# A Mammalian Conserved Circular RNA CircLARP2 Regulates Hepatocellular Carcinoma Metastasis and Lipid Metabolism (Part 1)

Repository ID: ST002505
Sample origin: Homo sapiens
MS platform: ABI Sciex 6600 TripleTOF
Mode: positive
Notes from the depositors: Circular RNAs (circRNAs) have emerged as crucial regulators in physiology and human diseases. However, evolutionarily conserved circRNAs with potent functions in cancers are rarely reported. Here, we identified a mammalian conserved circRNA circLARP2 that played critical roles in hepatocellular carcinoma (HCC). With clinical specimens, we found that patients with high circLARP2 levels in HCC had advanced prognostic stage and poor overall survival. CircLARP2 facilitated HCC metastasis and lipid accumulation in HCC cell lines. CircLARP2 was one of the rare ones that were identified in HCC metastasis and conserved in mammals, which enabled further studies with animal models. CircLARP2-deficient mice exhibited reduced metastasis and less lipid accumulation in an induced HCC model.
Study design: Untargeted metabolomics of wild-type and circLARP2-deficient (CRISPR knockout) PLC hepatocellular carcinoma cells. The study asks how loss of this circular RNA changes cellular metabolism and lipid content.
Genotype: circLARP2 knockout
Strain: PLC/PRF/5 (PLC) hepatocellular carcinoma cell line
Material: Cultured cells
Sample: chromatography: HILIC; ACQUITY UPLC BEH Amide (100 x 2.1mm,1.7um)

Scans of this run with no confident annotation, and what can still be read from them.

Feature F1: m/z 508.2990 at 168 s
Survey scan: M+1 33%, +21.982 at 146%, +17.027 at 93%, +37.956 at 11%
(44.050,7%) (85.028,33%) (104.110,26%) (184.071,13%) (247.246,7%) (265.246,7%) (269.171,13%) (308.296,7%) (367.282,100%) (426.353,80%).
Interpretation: The ion is C24H47NO8P+. Likely class: Glycerophospholipids. A better scan would help confirm this. Estimated probability 0.95.
Peak assignments: 44.050 = C2H6N+ | 85.028 = C4H5O2+ | 308.296 = C20H38NO+ | 367.282 = C22H39O4+

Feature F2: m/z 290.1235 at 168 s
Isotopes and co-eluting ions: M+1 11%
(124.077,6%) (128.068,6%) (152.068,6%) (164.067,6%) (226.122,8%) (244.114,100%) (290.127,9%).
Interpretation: Best ion formula, uncertain: C12H20NO7+. A better scan would help confirm this.

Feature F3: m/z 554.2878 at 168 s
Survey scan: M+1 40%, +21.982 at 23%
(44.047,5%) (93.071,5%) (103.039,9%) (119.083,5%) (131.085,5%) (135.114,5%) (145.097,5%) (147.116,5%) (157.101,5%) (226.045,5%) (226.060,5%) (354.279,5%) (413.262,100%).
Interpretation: Low-mass fragments fit 103.039 C4H7O3+. Formula: undetermined. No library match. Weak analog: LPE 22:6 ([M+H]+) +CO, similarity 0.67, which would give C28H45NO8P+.

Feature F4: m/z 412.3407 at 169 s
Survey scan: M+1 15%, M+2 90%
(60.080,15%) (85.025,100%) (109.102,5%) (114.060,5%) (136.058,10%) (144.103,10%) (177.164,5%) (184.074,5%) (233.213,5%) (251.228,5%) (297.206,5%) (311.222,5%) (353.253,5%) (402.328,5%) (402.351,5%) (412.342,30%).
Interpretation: The ion is C24H46NO4+. A better scan would help confirm this. Much of the strong signal is not assigned to this ion.

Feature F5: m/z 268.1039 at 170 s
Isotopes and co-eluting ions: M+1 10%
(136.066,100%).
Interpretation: The ion is C10H14N5O4+. A better scan would help confirm this. Much of the strong signal is not assigned to this ion.

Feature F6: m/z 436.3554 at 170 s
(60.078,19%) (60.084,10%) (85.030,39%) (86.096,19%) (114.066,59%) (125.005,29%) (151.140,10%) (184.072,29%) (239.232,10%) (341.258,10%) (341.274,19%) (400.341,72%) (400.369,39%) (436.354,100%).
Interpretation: Best ion formula, uncertain: C23H51NO4P+. A better scan would help confirm this.

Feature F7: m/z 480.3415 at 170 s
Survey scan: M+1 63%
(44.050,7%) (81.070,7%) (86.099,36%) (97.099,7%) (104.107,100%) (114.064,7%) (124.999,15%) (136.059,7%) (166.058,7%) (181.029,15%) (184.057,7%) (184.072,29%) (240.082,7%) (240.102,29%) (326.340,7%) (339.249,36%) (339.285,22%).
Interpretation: Low-mass fragments fit 104.107 C5H14NO+, 81.070 C6H9+, 44.050 C2H6N+. Commonly read as 104.107 (choline), though other structures fit. Formula: undetermined. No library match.

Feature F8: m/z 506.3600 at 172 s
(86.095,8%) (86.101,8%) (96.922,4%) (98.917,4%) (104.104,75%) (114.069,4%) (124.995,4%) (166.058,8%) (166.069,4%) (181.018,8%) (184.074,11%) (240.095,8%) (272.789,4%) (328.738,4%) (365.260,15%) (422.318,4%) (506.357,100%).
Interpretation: The ion is C26H53NO6P+. A better scan would help confirm this.

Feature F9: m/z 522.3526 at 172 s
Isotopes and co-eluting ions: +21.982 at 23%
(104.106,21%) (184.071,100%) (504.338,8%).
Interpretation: The ion is C26H53NO7P+. A better scan would help confirm this.

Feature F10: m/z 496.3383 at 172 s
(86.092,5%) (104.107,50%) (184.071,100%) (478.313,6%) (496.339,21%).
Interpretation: Best ion formula, uncertain: C24H51NO7P+. This ion alone may not settle the call.

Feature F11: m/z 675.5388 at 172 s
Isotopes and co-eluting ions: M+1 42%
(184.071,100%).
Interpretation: Best ion formula, uncertain: C37H76N2O6P+. A better scan would help confirm this.

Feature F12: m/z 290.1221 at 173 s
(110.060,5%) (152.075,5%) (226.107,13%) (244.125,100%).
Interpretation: Best ion formula, uncertain: C12H20NO7+. A better scan would help confirm this. Much of the strong signal is not assigned to this ion.

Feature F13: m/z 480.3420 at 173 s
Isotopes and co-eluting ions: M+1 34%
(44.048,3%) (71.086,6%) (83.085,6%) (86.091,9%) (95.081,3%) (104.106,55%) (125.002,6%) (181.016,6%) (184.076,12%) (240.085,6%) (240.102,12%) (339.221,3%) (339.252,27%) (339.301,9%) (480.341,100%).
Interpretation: C24H51NO6P+; most likely C24H50NO6P as [M+H]+. No structure assigned. Estimated probability 0.80.
Peak assignments: 71.086 = C5H11+ | 83.085 = C6H11+ | 104.106 = C5H14NO+ | 480.341 = C24H51NO6P+ precursor

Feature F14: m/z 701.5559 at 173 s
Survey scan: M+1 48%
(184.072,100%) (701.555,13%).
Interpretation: C39H78N2O6P+; most likely C39H77N2O6P as [M+H]+. No structure assigned. Estimated probability 0.84.
Peak assignments: 184.072 = C5H15NO4P+ | 701.555 = C39H78N2O6P+ precursor

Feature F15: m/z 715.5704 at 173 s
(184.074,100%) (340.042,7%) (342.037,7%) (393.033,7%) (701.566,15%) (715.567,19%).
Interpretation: Probably SM 35:2;O2, C40H79N2O6P, as [M+H]+. Estimated probability 0.71. The spectrum may be mixed.
